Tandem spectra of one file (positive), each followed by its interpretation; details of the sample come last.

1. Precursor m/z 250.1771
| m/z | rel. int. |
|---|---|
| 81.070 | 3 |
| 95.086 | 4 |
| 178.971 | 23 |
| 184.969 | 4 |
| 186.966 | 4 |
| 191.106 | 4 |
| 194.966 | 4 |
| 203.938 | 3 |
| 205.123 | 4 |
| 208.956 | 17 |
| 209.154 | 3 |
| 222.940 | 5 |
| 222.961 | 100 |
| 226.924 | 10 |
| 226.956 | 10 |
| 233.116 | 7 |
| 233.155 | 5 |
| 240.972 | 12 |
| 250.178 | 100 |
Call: Composition C13H25NNaO2+; not identified further. This ion alone may not settle the call. Some main peaks are unassigned, so the spectrum may be mixed. It comes off at 493 s.

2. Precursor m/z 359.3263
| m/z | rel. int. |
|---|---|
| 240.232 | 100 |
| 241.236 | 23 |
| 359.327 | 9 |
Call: Likely CCCCCCCCCCCC(=O)NCCC[N+](C)(C)CC(O)CO or a close isomer (C20H43N2O3, [M]+). Likely class: Fatty Acyls. Estimated probability 0.74. It comes off at 491 s.
Peak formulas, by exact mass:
240.232 = C15H30NO+
359.327 = C20H43N2O3+ precursor
Candidates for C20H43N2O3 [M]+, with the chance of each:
0.74 CCCCCCCCCCCC(=O)NCCC[N+](C)(C)CC(O)CO
0.26 none of these

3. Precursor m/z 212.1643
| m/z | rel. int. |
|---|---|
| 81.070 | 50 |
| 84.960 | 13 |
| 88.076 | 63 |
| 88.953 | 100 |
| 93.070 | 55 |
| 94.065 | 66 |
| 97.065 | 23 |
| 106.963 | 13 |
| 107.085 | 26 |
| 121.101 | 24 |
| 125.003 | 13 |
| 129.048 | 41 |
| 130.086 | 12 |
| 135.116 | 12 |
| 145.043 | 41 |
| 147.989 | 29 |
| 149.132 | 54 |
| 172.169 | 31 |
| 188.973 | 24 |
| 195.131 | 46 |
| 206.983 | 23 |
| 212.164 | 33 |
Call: Composition C12H22NO2+; not identified further. Estimated probability 0.98. It comes off at 502 s.
Peak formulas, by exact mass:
81.070 = C6H9+
88.076 = C4H10NO+
93.070 = C7H9+
94.065 = C6H8N+
97.065 = C6H9O+
107.085 = C8H11+
121.101 = C9H13+ (C3H9NO2 lost)
130.086 = C6H12NO2+ (C6H10 lost)
135.116 = C10H15+ (C2H7NO2 lost)
149.132 = C11H17+ (CH5NO2 lost)
212.164 = C12H22NO2+ precursor
Candidates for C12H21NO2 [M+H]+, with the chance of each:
0.10 azacyclotridecane-2,13-dione, O=C1CCCCCCCCCCC(=O)N1
0.90 none of these

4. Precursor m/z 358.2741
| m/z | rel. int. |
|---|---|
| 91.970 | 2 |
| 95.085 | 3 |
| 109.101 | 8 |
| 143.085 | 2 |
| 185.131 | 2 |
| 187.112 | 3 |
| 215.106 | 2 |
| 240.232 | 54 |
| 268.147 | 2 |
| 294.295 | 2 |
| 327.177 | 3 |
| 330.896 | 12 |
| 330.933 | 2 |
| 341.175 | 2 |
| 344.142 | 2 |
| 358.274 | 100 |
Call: Best ion formula, uncertain: C23H36NO2+. Estimated probability 0.54. It comes off at 493 s.
Peak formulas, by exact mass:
95.085 = C7H11+
109.101 = C8H13+
143.085 = C11H11+
187.112 = C13H15O+
240.232 = C15H30NO+
358.274 = C23H36NO2+ precursor

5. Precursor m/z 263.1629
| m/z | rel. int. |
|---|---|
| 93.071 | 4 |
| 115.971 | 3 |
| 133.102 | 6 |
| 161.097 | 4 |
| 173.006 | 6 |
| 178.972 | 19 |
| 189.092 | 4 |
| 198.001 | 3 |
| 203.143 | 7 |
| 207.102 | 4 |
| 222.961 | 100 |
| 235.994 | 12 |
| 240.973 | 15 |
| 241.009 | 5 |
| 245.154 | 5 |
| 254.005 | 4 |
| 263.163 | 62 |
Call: Composition C16H23O3+; not identified further. A better scan would help confirm this. Some main peaks are unassigned, so the spectrum may be mixed. It comes off at 493 s.

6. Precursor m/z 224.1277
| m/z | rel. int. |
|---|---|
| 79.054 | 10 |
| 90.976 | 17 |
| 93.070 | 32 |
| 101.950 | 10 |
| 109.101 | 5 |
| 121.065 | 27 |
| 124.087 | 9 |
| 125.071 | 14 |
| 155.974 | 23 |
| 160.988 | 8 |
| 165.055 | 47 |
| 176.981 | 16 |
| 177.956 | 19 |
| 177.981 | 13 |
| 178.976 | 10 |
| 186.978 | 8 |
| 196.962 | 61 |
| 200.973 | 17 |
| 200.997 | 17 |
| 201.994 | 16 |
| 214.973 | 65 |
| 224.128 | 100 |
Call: Best ion formula, uncertain: C12H18NO3+. Some main peaks are unassigned, so the spectrum may be mixed. It comes off at 505 s.

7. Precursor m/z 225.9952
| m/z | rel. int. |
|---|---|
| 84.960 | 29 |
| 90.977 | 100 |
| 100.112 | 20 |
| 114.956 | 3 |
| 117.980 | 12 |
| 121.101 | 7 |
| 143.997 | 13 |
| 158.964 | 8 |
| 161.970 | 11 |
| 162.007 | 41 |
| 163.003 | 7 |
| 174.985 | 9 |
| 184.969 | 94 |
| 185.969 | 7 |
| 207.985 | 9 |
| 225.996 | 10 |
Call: Likely inorganic or metal-containing ion. Estimated probability 0.80. It comes off at 490 s.

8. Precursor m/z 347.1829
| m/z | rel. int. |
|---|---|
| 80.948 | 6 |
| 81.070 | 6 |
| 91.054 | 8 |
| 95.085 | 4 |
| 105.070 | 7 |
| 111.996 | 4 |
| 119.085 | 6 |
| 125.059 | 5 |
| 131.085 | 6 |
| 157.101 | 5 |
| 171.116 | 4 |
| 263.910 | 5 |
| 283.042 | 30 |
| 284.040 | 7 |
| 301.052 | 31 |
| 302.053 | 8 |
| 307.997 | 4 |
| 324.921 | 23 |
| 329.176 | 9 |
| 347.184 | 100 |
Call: Composition C20H27O5+; not identified further. A better scan would help confirm this. It comes off at 487 s.

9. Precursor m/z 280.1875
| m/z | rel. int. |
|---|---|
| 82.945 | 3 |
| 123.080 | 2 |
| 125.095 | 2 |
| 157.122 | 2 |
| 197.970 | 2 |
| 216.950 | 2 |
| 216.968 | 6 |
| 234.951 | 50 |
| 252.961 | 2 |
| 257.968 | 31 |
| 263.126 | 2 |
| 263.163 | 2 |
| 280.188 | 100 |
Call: Likely inorganic or metal-containing ion. Estimated probability 0.80. It comes off at 486 s.

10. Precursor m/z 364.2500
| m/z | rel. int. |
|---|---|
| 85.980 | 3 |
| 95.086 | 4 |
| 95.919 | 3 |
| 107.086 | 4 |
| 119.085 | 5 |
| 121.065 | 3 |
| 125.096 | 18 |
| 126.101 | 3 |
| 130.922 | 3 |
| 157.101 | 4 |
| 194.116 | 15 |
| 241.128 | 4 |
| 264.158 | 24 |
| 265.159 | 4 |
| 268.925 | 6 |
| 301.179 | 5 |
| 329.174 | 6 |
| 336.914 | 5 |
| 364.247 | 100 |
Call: Small ions: 157.101 C12H13+, 125.096 C8H13O+, 121.065 C8H9O+, 119.085 C9H11+, 107.086 C8H11+, 95.086 C7H11+. It comes off at 504 s.

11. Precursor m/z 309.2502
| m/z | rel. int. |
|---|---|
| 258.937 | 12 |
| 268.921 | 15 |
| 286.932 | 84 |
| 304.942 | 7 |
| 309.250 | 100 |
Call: Composition C16H34N2NaO2+; not identified further. This ion alone may not settle the call. It comes off at 494 s.

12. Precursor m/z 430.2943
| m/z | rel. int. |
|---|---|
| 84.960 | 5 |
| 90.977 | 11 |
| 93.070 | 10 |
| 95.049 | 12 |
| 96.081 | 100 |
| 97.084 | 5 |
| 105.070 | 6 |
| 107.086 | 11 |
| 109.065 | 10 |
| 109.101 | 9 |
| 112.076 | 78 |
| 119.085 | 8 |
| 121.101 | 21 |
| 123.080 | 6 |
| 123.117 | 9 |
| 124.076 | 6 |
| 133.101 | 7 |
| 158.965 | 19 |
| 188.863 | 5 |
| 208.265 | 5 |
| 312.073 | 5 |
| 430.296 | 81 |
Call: Composition C26H40NO4+; not identified further. A better scan would help confirm this. Estimated probability 0.92. It comes off at 486 s.
Peak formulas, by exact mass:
93.070 = C7H9+
95.049 = C6H7O+
96.081 = C6H10N+
105.070 = C8H9+
107.086 = C8H11+
109.065 = C7H9O+
109.101 = C8H13+
112.076 = C6H10NO+
119.085 = C9H11+
121.101 = C9H13+
123.080 = C8H11O+
123.117 = C9H15+
124.076 = C7H10NO+
133.101 = C10H13+
430.296 = C26H40NO4+ precursor

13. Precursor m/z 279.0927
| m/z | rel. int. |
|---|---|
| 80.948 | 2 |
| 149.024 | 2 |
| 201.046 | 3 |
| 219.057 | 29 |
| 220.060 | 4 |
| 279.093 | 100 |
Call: Best ion formula, uncertain: C18H16OP+. It comes off at 505 s.

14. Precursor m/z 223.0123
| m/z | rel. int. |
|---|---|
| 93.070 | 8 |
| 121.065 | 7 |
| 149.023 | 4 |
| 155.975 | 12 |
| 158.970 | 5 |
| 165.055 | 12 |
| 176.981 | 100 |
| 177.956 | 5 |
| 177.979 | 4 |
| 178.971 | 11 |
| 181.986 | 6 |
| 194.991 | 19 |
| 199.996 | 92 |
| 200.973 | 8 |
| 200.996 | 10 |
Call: Likely metal adduct ion. Estimated probability 0.56. It comes off at 497 s.

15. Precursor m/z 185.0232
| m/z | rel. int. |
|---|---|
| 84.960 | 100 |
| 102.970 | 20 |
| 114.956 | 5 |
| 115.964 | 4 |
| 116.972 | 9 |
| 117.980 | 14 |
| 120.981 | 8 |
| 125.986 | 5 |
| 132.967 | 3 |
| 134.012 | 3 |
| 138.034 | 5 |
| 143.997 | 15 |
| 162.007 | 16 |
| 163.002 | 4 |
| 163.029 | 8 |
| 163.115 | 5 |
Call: Probably not a sample metabolite as such: calcium adduct ion, CaC5H9N2O3+. Estimated probability 0.93. It comes off at 483 s.

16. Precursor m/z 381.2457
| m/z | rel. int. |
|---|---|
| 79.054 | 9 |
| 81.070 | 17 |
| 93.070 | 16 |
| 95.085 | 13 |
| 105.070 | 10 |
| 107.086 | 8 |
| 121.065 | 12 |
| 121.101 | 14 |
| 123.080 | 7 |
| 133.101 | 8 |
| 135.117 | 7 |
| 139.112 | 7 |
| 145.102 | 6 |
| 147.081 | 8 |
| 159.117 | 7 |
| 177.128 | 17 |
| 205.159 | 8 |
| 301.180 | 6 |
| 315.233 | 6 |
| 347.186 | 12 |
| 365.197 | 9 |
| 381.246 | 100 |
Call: Small ions: 159.117 C12H15+, 145.102 C11H13+, 139.112 C9H15O+, 135.117 C10H15+, 133.101 C10H13+, 121.101 C9H13+, 107.086 C8H11+, 105.070 C8H9+, 95.085 C7H11+, 93.070 C7H9+, 81.070 C6H9+, 79.054 C6H7+. Candidate ion formulas, none certain: C22H37O3S+ (score 0.26, explains 86%). It comes off at 488 s.

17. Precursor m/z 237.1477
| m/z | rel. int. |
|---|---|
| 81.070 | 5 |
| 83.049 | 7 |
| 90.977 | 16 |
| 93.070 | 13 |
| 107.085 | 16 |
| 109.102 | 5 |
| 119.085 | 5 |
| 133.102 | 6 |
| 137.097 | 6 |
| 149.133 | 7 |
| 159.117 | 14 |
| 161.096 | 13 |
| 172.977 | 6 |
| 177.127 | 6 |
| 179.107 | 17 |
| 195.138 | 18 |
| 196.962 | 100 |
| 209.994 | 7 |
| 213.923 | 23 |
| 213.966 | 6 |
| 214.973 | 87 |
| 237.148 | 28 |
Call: Composition C14H21O3+; not identified further. A better scan would help confirm this. Some main peaks are unassigned, so the spectrum may be mixed. It comes off at 498 s.

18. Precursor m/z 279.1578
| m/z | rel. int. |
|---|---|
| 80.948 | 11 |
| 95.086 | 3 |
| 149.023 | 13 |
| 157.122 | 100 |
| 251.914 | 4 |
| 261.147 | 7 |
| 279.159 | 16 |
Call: Best ion formula, uncertain: C16H23O4+. Estimated probability 0.73. It comes off at 484 s.
Peak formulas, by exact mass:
149.023 = C8H5O3+
157.122 = C9H17O2+
279.159 = C16H23O4+ precursor
Candidates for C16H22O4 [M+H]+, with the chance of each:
0.11 2,2,4-trimethyl-4-phenoxycarbonylhexanoic acid, CCC(C)(CC(C)(C)C(=O)O)C(=O)Oc1ccccc1
0.89 none of these

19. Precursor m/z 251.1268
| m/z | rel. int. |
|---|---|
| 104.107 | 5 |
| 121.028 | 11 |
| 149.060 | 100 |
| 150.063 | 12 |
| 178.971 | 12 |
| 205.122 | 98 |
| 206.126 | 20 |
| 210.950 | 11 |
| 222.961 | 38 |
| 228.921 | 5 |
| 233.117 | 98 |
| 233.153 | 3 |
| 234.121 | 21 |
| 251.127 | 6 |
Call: Best ion formula, uncertain: C14H19O4+. Possibly formed in the source. Estimated probability 0.80. It comes off at 484 s.
Peak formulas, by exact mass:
121.028 = C7H5O2+
149.060 = C9H9O2+
205.122 = C13H17O2+ (CH2O2 lost)
233.117 = C14H17O3+ (H2O lost)
251.127 = C14H19O4+ precursor

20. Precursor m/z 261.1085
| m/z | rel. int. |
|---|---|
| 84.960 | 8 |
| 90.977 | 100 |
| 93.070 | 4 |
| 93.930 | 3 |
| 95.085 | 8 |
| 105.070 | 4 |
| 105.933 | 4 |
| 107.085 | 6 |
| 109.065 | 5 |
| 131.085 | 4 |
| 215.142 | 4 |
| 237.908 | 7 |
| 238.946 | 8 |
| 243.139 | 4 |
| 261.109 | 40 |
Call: Likely inorganic or metal-containing ion. Estimated probability 0.80. It comes off at 489 s.

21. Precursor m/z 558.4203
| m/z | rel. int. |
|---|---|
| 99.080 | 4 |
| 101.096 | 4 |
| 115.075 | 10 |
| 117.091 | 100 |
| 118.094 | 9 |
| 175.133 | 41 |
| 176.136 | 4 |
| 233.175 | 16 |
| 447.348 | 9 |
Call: [M+NH4]+ of C27H56O10; best candidate, uncertain: PPG (9), CC(O)COC(C)COC(C)COC(C)COC(C)COC(C)COC(C)COC(C)COC(C)CO. Likely class: Organooxygen compounds. Estimated probability 0.67. It comes off at 501 s.
Peak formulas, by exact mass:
99.080 = C6H11O+
115.075 = C6H11O2+
117.091 = C6H13O2+
175.133 = C9H19O3+
233.175 = C12H25O4+
Candidates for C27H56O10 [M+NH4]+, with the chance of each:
0.67 PPG (9), CC(O)COC(C)COC(C)COC(C)COC(C)COC(C)COC(C)COC(C)COC(C)CO
0.33 none of these

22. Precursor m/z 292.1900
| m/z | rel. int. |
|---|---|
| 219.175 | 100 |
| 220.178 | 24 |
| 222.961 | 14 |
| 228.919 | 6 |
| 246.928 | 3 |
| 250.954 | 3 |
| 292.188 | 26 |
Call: Best ion formula, uncertain: C17H26NO3+. Estimated probability 0.81. It comes off at 486 s.
Peak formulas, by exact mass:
219.175 = C15H23O+ (C2H3NO2 lost)
292.188 = C17H26NO3+ precursor

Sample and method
Source given for the study: environmental samples
Acquired on: Q Exactive
Preparation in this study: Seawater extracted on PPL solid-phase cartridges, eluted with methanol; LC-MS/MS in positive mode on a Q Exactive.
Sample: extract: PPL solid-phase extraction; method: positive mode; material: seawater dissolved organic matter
Project: Marine DOM Hawaii K-Bay Survey
